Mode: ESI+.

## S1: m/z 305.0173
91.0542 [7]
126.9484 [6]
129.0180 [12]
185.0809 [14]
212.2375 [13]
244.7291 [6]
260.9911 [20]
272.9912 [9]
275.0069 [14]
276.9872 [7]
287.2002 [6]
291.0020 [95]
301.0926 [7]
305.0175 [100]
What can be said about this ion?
Likely metal adduct ion. A better scan would help confirm this. The spectrum may be mixed. Elutes at 2.3 min. Collision energy 21.

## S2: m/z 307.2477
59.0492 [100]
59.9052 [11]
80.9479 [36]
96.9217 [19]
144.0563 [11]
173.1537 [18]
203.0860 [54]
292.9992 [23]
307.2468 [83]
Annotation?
No annotation. Elutes at 2.3 min. Collision energy 21.

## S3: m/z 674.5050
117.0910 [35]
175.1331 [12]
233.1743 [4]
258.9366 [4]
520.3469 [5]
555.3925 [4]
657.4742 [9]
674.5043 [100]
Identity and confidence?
[M+NH4]+ of C33H68O12; best candidate, uncertain: PPG (11), CC(O)COC(C)COC(C)COC(C)COC(C)COC(C)COC(C)COC(C)COC(C)COC(C)COC(C)CO. Class: Organooxygen compounds. Elutes at 2.3 min. Collision energy 21.
Annotated peaks: 674.5043 = C33H72NO12+ (precursor); 233.1743 = C12H25O4+; 175.1331 = C9H19O3+; 117.0910 = C6H13O2+
Structure candidates for C33H68O12 [M+NH4]+, most likely first: 59% PPG (11), CC(O)COC(C)COC(C)COC(C)COC(C)COC(C)COC(C)COC(C)COC(C)COC(C)COC(C)CO; 41% none of these

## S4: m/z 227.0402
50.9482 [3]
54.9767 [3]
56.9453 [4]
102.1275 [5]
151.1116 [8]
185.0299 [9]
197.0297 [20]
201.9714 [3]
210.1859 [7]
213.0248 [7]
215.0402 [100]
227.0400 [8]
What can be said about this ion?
Mass differences fit CH2O to 197.0297. Tentative formulas, best first: C7H15O4S2+ (score 0.41, explains 57%); C10H12ClN2S+ (score 0.09, explains 36%). Elutes at 2.3 min. Collision energy 21.

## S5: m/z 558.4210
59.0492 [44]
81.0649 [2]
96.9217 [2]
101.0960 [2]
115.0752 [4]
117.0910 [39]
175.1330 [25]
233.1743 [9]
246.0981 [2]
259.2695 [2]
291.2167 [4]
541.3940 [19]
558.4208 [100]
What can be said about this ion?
Likely PPG (9), CC(O)COC(C)COC(C)COC(C)COC(C)COC(C)COC(C)COC(C)COC(C)CO (C27H56O10, [M+NH4]+). Class: Organooxygen compounds. Elutes at 2.3 min. Collision energy 21.
Annotated peaks: 558.4208 = C27H60NO10+ (precursor); 541.3940 = C27H57O10+ (loss of NH3); 291.2167 = C15H31O5+; 246.0981 = C10H16NO6+; 233.1743 = C12H25O4+; 175.1330 = C9H19O3+; 117.0910 = C6H13O2+; 115.0752 = C6H11O2+; 101.0960 = C6H13O+; 59.0492 = C3H7O+
Structure candidates for C27H56O10 [M+NH4]+, most likely first: 87% PPG (9), CC(O)COC(C)COC(C)COC(C)COC(C)COC(C)COC(C)COC(C)COC(C)CO; 13% none of these

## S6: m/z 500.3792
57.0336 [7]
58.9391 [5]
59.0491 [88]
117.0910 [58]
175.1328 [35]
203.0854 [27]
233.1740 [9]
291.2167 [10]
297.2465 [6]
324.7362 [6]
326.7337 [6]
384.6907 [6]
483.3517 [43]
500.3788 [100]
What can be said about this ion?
[M+NH4]+ of C24H50O9; best candidate, uncertain: PPG (8), CC(O)COC(C)COC(C)COC(C)COC(C)COC(C)COC(C)COC(C)CO. Class: Organooxygen compounds. Elutes at 2.3 min. Collision energy 21.
Annotated peaks: 500.3788 = C24H54NO9+ (precursor); 483.3517 = C24H51O9+ (loss of NH3); 233.1740 = C12H25O4+; 175.1328 = C9H19O3+; 117.0910 = C6H13O2+; 59.0491 = C3H7O+; 57.0336 = C3H5O+
Structure candidates for C24H50O9 [M+NH4]+, most likely first: 68% PPG (8), CC(O)COC(C)COC(C)COC(C)COC(C)COC(C)COC(C)COC(C)CO; 6% CC(O)COC(C)COC(C)COC(C)COCC(C)OCC(C)OCC(C)OCC(C)O; 26% none of these

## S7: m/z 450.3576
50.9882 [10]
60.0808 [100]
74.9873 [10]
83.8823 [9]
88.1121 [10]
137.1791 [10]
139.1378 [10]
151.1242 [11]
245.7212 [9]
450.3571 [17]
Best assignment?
Tentative composition C27H48NO4+. A better scan would help confirm this. Elutes at 2.3 min. Collision energy 21.
Annotated peaks: 450.3571 = C27H48NO4+ (precursor); 88.1121 = C5H14N+; 60.0808 = C3H10N+

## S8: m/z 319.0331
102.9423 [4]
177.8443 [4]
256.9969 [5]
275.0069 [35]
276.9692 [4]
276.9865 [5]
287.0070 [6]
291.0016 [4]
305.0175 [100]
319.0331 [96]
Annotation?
Tentative formulas, best first: C8H15O11S+ (score 0.82, explains 81%); C16H16BrO2+ (score 0.11, explains 73%). Under C8H15O11S+: fragments: 305.0175 C7H13O11S+, 291.0016 C6H11O11S+, 287.0070 C7H11O10S+, 276.9865 C5H9O11S+, 275.0069 C6H11O10S+, 256.9969 C6H9O9S+. Elutes at 2.3 min. Collision energy 21.

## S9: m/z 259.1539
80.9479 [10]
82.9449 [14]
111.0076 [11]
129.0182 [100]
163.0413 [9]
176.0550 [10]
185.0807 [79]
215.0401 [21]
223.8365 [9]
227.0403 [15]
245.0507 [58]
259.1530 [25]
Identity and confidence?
Not annotated. Elutes at 2.3 min. Collision energy 21.

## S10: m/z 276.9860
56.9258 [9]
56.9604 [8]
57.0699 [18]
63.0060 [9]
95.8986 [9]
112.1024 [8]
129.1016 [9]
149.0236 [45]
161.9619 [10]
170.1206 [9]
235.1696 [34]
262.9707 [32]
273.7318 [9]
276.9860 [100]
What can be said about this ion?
Likely inorganic or metal-containing ion. A better scan would help confirm this. The spectrum may be mixed. Elutes at 2.3 min. Collision energy 21.

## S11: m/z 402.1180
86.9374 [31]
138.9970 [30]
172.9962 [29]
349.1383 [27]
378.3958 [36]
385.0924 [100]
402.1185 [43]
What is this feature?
Tentative composition C20H20NO8+. A better scan would help confirm this. Elutes at 2.3 min. Collision energy 21.
Annotated peaks: 402.1185 = C20H20NO8+ (precursor); 385.0924 = C20H17O8+ (loss of NH3); 172.9962 = C5H3NO6+•

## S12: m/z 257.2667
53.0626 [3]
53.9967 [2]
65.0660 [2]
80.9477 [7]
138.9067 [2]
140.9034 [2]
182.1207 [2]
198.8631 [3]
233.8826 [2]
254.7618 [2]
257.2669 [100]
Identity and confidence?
Likely inorganic or metal-containing ion. A better scan would help confirm this. Elutes at 2.3 min. Collision energy 21.

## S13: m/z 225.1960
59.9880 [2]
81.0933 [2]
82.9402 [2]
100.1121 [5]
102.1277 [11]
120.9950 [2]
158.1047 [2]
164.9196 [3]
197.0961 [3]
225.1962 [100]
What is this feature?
[M+H]+ of C13H24N2O; best candidate, uncertain: Dicyclohexylurea, O=C(NC1CCCCC1)NC1CCCCC1. Elutes at 2.3 min. Collision energy 21.

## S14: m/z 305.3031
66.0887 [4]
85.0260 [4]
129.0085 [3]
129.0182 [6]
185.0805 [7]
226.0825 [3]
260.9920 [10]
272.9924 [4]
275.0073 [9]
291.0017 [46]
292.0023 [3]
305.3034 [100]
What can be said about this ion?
Composition C21H38N+; not identified further. The selected precursor is its M+1 isotope peak. The spectrum may be mixed. Elutes at 2.3 min. Collision energy 21.

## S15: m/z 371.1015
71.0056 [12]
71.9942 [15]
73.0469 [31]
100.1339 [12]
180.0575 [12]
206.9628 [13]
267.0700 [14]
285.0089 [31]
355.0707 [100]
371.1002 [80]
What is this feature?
Likely siloxane background ion. Elutes at 2.3 min. Collision energy 21.

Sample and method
Organism: Homo sapiens; human cytomegalovirus
MS platform: Thermo Orbitrap Exploris 240
Sample: strain: primary human foreskin fibroblasts (HFF); method: positive mode, reversed phase C18; dose: 100 ug/mL; material: cultured primary fibroblast cells; time: 72 hours post infection; treatment: HCMV infection with phosphonoacetic acid
Dataset: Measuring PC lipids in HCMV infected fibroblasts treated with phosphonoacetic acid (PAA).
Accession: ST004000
